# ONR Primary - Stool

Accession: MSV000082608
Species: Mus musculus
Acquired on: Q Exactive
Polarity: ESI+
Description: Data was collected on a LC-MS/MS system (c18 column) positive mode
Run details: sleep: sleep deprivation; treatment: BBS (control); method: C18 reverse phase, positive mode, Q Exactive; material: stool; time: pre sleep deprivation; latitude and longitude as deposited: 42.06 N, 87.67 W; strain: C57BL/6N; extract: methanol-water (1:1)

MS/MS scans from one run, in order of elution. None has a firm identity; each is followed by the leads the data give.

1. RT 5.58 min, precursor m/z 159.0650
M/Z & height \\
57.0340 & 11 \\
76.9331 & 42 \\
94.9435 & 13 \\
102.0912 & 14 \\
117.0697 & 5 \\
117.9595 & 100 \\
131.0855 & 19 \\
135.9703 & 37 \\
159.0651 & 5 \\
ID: Reads as inorganic or metal-containing ion. This scan alone may not settle the call.

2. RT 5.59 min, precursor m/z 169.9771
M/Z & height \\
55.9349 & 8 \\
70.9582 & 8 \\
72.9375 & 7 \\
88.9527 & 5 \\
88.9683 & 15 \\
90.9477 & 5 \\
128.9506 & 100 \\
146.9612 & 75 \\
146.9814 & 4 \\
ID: Reads as inorganic or metal-containing ion.

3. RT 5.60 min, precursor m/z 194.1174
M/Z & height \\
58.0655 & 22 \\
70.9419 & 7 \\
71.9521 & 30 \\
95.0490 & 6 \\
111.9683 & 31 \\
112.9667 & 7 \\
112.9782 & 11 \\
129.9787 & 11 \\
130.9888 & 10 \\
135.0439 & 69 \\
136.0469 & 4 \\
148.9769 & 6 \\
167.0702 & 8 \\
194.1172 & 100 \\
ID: C11H16NO2+; most likely C11H16NO2 as [M]+. No structure assigned.

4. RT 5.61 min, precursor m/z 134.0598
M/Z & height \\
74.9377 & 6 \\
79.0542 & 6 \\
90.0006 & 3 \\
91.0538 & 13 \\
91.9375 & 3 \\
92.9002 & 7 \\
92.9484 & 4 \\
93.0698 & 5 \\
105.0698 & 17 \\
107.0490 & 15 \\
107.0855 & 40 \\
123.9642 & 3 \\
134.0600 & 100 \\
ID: Composition C8H8NO+; not identified further.

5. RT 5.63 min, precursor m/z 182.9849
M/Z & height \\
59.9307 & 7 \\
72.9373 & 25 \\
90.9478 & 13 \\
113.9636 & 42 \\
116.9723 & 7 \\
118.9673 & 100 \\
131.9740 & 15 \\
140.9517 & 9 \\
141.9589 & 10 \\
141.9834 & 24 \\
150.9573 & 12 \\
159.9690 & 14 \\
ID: Reads as inorganic or metal-containing ion.

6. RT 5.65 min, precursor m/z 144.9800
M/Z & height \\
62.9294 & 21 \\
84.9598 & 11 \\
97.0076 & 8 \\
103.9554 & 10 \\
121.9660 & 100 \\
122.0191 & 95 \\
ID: Reads as inorganic or metal-containing ion.

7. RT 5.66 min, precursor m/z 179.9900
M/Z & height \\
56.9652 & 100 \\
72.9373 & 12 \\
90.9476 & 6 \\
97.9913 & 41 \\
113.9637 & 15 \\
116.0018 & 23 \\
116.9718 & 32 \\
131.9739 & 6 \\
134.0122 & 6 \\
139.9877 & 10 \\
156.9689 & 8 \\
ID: Reads as inorganic or metal-containing ion.

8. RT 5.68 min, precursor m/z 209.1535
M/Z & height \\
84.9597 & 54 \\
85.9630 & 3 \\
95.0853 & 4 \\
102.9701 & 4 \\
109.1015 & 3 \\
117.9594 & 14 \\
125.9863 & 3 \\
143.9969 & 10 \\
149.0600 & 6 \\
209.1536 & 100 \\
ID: Composition C13H21O2+; not identified further. This scan alone may not settle the call.

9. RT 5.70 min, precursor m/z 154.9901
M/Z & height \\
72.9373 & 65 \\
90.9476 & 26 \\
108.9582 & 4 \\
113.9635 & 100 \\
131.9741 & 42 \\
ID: Reads as inorganic or metal-containing ion.

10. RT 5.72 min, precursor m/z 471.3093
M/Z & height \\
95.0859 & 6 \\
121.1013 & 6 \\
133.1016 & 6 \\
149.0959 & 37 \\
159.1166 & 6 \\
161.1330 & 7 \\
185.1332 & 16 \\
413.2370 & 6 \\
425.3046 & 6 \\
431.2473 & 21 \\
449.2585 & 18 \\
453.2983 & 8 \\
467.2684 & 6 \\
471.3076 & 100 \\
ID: Tentative composition C29H43O5+. This scan alone may not settle the call.
Peak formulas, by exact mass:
  m/z 471.3076 C29H43O5+ precursor
  m/z 453.2983 C29H41O4+ (loss of H2O)
  m/z 425.3046 C28H41O3+ (loss of CH2O2)
  m/z 185.1332 C14H17+
  m/z 161.1330 C12H17+
  m/z 159.1166 C12H15+
  m/z 149.0959 C10H13O+
  m/z 133.1016 C10H13+
  m/z 121.1013 C9H13+
  m/z 95.0859 C7H11+

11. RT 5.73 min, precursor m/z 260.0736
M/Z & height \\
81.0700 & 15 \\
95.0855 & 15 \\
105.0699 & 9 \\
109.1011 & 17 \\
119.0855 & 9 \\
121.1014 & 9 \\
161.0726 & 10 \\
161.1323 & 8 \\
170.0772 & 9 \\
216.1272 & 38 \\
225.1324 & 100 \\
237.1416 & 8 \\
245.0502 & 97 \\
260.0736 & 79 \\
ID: Composition C14H14NO2S+; not identified further. This scan alone may not settle the call.

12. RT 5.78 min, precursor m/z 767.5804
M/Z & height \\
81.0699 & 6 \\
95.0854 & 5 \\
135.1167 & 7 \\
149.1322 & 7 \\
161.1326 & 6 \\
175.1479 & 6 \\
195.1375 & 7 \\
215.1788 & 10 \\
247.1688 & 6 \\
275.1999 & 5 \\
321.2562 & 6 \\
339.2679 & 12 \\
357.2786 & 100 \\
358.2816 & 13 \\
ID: Tentatively CC(CCC(=O)OC1CCC2(C)C(CCC3C2CC(O)C2(C)C(C(C)CCC(=O)O)CCC32)C1)C1CCC2C3CCC4CC(O)CCC4(C)C3CC(O)C12C or a related isomer (C48H78O7, [M+H]+).
Peak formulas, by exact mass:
  m/z 357.2786 C24H37O2+
  m/z 339.2679 C24H35O+
  m/z 321.2562 C24H33+
  m/z 275.1999 C18H27O2+
  m/z 247.1688 C16H23O2+
  m/z 215.1788 C16H23+
  m/z 195.1375 C12H19O2+
  m/z 175.1479 C13H19+
  m/z 161.1326 C12H17+
  m/z 149.1322 C11H17+
  m/z 135.1167 C10H15+
  m/z 95.0854 C7H11+
  m/z 81.0699 C6H9+

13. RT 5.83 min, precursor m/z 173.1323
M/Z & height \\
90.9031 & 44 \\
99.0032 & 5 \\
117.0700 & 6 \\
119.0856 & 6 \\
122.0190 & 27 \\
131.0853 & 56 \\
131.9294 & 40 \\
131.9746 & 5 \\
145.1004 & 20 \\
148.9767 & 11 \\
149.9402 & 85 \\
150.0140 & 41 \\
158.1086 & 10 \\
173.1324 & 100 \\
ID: Tentative composition C13H17+. Some main peaks are unassigned, so the spectrum may be mixed.

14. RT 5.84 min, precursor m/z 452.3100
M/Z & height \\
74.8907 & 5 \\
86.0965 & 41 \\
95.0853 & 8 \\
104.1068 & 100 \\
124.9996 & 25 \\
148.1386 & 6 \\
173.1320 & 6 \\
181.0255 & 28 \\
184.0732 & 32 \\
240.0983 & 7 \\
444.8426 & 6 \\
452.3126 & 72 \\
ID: C22H47NO6P+; most likely C22H46NO6P as [M+H]+. No structure assigned.
Peak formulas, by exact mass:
  m/z 452.3126 C22H47NO6P+ precursor
  m/z 240.0983 C8H19NO5P+
  m/z 184.0732 C5H15NO4P+
  m/z 181.0255 C5H10O5P+
  m/z 173.1320 C13H17+
  m/z 124.9996 C2H6O4P+
  m/z 104.1068 C5H14NO+
  m/z 95.0853 C7H11+
  m/z 86.0965 C5H12N+

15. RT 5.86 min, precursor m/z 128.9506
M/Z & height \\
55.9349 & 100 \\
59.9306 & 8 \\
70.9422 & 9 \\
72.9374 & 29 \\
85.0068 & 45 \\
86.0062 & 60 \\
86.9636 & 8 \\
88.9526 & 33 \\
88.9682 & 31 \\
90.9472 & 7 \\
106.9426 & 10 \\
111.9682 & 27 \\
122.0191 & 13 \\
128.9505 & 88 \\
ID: Reads as inorganic or metal-containing ion.
